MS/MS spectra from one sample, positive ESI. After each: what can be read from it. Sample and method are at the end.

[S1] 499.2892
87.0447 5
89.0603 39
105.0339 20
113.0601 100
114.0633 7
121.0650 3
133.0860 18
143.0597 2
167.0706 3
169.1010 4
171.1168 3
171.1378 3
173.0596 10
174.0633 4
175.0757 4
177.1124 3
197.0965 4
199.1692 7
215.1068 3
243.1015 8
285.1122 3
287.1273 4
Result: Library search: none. No formula scored well. Low-mass fragments fit 113.0601 C6H9O2+, 89.0603 C4H9O2+, 87.0447 C4H7O2+. Often a marker: 89.0603 (polyethylene glycol unit); isomers are possible. It comes off at 1036 s.

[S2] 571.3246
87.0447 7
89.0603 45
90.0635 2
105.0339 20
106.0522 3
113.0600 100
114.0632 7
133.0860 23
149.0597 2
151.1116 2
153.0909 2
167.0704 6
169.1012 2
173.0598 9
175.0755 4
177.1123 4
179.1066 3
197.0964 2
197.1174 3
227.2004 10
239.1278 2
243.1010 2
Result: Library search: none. No formula scored well. Low-mass fragments fit 113.0600 C6H9O2+, 89.0603 C4H9O2+, 87.0447 C4H7O2+. Often a marker: 89.0603 (polyethylene glycol unit); isomers are possible. It comes off at 1032 s.

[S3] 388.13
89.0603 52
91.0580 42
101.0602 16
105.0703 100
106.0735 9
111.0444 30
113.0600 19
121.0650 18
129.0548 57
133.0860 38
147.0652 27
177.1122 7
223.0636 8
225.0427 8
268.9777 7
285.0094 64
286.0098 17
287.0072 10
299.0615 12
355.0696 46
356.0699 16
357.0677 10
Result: Reads as siloxane background ion. This scan alone may not settle the call. It comes off at 1032 s.

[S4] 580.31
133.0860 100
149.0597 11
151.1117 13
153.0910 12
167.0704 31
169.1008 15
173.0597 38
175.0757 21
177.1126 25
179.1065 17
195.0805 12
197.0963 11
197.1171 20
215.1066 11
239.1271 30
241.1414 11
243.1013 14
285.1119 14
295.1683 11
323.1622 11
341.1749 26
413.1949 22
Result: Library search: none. No formula scored well. It comes off at 1040 s.

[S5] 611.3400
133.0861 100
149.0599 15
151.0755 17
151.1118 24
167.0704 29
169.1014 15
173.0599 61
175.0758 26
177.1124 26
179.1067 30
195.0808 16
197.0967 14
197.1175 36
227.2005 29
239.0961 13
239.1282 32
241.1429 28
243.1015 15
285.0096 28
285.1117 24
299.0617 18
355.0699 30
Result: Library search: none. No formula scored well. Low-mass fragments fit 169.1014 C13H13+. It comes off at 1032 s.

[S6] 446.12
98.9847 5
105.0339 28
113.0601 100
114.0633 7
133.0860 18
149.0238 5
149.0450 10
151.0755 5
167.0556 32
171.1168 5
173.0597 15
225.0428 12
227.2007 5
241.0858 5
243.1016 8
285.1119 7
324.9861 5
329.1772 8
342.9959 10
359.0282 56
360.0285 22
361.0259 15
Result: Reads as siloxane background ion. It comes off at 1031 s.

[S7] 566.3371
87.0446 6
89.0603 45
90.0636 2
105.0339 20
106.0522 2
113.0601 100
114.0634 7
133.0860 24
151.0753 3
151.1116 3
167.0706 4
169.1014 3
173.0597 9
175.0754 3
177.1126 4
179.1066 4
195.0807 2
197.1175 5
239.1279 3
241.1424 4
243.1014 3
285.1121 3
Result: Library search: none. No formula scored well. Low-mass fragments fit 113.0601 C6H9O2+, 89.0603 C4H9O2+, 87.0446 C4H7O2+. Often a marker: 89.0603 (polyethylene glycol unit); isomers are possible. It comes off at 1035 s.

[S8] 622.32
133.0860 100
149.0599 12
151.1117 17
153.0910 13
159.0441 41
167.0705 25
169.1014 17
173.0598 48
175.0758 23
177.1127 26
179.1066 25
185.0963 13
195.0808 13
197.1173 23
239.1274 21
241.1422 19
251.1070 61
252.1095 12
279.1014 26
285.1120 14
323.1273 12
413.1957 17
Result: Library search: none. No formula scored well. Low-mass fragments fit 169.1014 C13H13+. It comes off at 1041 s.

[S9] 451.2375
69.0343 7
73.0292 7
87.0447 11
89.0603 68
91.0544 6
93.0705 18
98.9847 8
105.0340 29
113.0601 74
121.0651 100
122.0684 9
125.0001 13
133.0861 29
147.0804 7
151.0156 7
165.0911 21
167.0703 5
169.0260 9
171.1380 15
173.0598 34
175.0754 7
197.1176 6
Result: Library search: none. No formula scored well. Low-mass fragments fit 121.0651 C8H9O+, 113.0601 C6H9O2+, 93.0705 C7H9+, 91.0544 C7H7+, 89.0603 C4H9O2+, 87.0447 C4H7O2+, 73.0292 C3H5O2+, 69.0343 C4H5O+. Often a marker: 89.0603 (polyethylene glycol unit); isomers are possible. It comes off at 1041 s.

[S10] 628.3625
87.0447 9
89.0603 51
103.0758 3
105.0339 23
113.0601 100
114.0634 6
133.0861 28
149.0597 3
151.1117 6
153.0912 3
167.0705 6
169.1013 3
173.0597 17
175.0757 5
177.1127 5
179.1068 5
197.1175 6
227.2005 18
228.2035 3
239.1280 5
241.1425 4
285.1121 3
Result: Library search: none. No formula scored well. Low-mass fragments fit 113.0601 C6H9O2+, 89.0603 C4H9O2+, 87.0447 C4H7O2+. Often a marker: 89.0603 (polyethylene glycol unit); isomers are possible. It comes off at 1037 s.

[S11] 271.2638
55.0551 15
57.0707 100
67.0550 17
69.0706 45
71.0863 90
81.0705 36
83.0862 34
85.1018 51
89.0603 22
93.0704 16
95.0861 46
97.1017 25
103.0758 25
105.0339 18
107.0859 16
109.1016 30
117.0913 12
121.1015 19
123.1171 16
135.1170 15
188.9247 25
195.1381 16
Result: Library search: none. No formula scored well. Low-mass fragments fit 117.0913 C6H13O2+, 103.0758 C5H11O2+, 97.1017 C7H13+, 89.0603 C4H9O2+, 85.1018 C6H13+, 83.0862 C6H11+, 71.0863 C5H11+, 69.0706 C5H9+, 67.0550 C5H7+, 57.0707 C4H9+, 55.0551 C4H7+. Often a marker: 89.0603 (polyethylene glycol unit); isomers are possible. It comes off at 1031 s.

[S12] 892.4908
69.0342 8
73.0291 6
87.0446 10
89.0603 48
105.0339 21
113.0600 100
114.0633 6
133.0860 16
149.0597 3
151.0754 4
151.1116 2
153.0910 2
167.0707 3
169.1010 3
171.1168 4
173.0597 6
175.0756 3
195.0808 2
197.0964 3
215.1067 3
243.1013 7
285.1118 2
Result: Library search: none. No formula scored well. Low-mass fragments fit 113.0600 C6H9O2+, 89.0603 C4H9O2+, 87.0446 C4H7O2+, 73.0291 C3H5O2+, 69.0342 C4H5O+. Often a marker: 89.0603 (polyethylene glycol unit); isomers are possible. It comes off at 1037 s.

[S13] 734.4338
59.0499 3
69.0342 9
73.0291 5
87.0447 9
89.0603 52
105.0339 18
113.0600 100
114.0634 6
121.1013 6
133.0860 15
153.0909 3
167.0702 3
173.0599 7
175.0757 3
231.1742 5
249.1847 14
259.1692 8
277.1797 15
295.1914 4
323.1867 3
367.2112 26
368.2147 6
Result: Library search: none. No formula scored well. Low-mass fragments fit 121.1013 C9H13+, 113.0600 C6H9O2+, 89.0603 C4H9O2+, 87.0447 C4H7O2+, 69.0342 C4H5O+. Often a marker: 89.0603 (polyethylene glycol unit); isomers are possible. It comes off at 1036 s.

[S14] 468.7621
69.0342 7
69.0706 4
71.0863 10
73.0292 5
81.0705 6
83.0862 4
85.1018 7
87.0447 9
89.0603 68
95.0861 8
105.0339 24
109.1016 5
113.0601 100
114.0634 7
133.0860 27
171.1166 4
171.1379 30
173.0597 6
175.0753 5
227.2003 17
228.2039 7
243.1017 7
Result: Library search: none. No formula scored well. Low-mass fragments fit 113.0601 C6H9O2+, 109.1016 C8H13+, 95.0861 C7H11+, 89.0603 C4H9O2+, 87.0447 C4H7O2+, 85.1018 C6H13+, 81.0705 C6H9+, 71.0863 C5H11+, 69.0342 C4H5O+. Often a marker: 89.0603 (polyethylene glycol unit); isomers are possible. It comes off at 1036 s.

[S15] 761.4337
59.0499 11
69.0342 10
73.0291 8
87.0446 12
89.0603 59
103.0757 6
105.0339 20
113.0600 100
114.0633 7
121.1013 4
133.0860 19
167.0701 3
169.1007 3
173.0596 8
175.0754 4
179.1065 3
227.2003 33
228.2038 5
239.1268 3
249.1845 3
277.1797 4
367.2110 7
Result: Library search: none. No formula scored well. Low-mass fragments fit 113.0600 C6H9O2+, 103.0757 C5H11O2+, 89.0603 C4H9O2+, 87.0446 C4H7O2+, 73.0291 C3H5O2+, 69.0342 C4H5O+, 59.0499 C3H7O+. Often a marker: 89.0603 (polyethylene glycol unit); isomers are possible. It comes off at 1038 s.

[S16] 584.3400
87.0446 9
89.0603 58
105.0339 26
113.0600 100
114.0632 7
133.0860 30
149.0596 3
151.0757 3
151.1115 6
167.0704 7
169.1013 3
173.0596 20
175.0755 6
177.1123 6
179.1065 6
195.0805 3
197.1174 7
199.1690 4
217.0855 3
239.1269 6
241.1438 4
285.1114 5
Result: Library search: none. No formula scored well. Low-mass fragments fit 113.0600 C6H9O2+, 89.0603 C4H9O2+, 87.0446 C4H7O2+. Often a marker: 89.0603 (polyethylene glycol unit); isomers are possible. It comes off at 1037 s.

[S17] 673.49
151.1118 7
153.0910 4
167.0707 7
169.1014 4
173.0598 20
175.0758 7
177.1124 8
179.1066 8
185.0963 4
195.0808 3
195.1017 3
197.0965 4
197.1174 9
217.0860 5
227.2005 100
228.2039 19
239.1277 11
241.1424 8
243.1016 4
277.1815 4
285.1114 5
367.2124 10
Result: Best ion formula, uncertain: C33H70NO12+. What was isolated is the M+1 isotope of that ion. It comes off at 1034 s.

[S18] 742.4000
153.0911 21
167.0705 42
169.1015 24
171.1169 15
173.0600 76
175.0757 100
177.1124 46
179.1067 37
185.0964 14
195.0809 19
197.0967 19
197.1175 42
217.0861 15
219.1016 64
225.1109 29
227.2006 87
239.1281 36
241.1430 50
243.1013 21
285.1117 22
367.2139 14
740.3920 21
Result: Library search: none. No formula scored well. Low-mass fragments fit 171.1169 C13H15+, 169.1015 C13H13+. It comes off at 1039 s.

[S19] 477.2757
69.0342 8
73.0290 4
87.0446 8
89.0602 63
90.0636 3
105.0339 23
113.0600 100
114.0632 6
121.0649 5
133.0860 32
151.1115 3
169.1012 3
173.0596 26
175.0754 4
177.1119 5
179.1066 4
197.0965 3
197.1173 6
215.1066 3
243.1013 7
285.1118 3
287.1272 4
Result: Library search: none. No formula scored well. Low-mass fragments fit 113.0600 C6H9O2+, 89.0602 C4H9O2+, 87.0446 C4H7O2+, 69.0342 C4H5O+. Often a marker: 89.0602 (polyethylene glycol unit); isomers are possible. It comes off at 1037 s.

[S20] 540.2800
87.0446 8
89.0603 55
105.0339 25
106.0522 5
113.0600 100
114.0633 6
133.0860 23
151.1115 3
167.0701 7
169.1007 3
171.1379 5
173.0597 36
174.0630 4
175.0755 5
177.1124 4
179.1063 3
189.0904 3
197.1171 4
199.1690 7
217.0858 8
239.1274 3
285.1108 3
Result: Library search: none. No formula scored well. Low-mass fragments fit 113.0600 C6H9O2+, 89.0603 C4H9O2+, 87.0446 C4H7O2+. Often a marker: 89.0603 (polyethylene glycol unit); isomers are possible. It comes off at 1030 s.

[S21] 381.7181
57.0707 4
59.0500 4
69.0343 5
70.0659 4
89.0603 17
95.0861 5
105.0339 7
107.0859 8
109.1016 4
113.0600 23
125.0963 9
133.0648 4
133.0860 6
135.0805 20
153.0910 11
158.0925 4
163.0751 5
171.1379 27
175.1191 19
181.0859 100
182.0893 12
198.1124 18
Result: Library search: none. No formula scored well. Low-mass fragments fit 113.0600 C6H9O2+, 107.0859 C8H11+, 89.0603 C4H9O2+, 69.0343 C4H5O+. Often a marker: 89.0603 (polyethylene glycol unit); isomers are possible. It comes off at 1039 s.

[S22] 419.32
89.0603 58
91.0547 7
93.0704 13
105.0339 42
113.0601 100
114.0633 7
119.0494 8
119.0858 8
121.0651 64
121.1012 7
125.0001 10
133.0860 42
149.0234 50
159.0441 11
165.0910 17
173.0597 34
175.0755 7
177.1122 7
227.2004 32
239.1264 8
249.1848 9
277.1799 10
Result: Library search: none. No formula scored well. Low-mass fragments fit 121.1012 C9H13+, 121.0651 C8H9O+, 119.0858 C9H11+, 113.0601 C6H9O2+, 93.0704 C7H9+, 91.0547 C7H7+, 89.0603 C4H9O2+. Often a marker: 89.0603 (polyethylene glycol unit); isomers are possible. It comes off at 1031 s.

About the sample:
Organism: Theonella swinhoei
Mass spectrometer: Q Exactive
Preparation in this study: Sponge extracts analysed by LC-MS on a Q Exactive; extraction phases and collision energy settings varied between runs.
Title: Theonella swinhoei (white chemotype)
MassIVE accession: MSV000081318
